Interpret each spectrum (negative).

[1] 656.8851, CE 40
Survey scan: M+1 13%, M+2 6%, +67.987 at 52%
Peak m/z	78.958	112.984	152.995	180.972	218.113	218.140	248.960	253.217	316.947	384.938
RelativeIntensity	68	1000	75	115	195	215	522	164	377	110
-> Reads as inorganic or metal-containing ion. (p = 0.80). Observed at 9.7 min.

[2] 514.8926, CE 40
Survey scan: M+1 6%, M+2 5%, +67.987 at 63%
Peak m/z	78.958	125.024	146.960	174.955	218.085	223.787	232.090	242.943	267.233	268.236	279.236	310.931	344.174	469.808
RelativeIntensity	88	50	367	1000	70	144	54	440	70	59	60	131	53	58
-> Reads as inorganic or metal-containing ion. A better scan would help confirm this. (p = 0.78). Observed at 9.7 min.

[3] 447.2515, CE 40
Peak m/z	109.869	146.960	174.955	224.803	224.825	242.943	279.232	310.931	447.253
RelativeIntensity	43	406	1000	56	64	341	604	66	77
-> C22H40O7P-; most likely C22H41O7P as [M-H]-. No structure assigned. Some main peaks are unassigned, so the spectrum may be mixed. The spectrum may be mixed. Observed at 9.7 min.

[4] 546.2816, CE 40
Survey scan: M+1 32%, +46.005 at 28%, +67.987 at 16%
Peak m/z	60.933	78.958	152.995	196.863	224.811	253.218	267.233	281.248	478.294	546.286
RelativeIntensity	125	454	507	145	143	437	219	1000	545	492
ann	-	O3P-	-	-	-	-	C17H31O2-	C18H33O2-	-	-
-> Tentatively the lipid LPE 18:1 (C23H46NO7P, [M-H+HCOONa]-). Another ion of the same compound would help confirm this. (p = 0.60). Observed at 9.7 min.

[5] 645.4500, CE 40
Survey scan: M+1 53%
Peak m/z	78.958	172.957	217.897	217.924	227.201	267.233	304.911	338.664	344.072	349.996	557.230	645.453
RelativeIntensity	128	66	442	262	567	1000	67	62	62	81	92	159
ann	O3P-	-	-	-	C14H27O2-	C17H31O2-	-	-	-	-	-	C35H66O8P- (precursor)
-> C35H66O8P-; most likely C35H67O8P as [M-H]-. No structure assigned. Class: Glycerophospholipids. (p = 0.91). Observed at 9.7 min.
Structure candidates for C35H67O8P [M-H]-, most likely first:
CCCCCCCC=CCCCCCCCC(=O)OC(COC(=O)CCCCCCCCCCCCC)COP(=O)(O)OC, p=0.26
none of these, p=0.74

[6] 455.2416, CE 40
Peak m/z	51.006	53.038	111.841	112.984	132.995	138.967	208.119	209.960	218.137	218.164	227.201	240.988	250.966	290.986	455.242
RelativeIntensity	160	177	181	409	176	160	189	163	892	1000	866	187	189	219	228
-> Composition C20H40O9P-; not identified further. A better scan would help confirm this. Some main peaks are unassigned, so the spectrum may be mixed. The spectrum may be mixed. Observed at 9.8 min.

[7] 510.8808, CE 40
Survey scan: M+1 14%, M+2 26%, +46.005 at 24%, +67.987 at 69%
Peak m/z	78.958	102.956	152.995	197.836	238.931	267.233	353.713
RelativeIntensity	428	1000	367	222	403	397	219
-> Reads as inorganic or metal-containing ion. (p = 0.65). Observed at 9.8 min.

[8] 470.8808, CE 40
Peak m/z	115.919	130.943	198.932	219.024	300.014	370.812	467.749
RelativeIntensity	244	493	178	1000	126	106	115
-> Reads as inorganic or metal-containing ion. (p = 0.65) The spectrum may be mixed. Observed at 9.8 min.

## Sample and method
Species: Edwardsiella tarda
Acquired on: Agilent 6470A
Sample metadata: material: Bacterial cells; time: 5 h; medium: M9 minimal medium; treatment: exogenous L-arginine; strain: ATCC 15947; chromatography: Normal phase; Agilent ZORBAX Eclipse Plus C18 (100 x 2.1 mm, 3.5 µm)
Dataset: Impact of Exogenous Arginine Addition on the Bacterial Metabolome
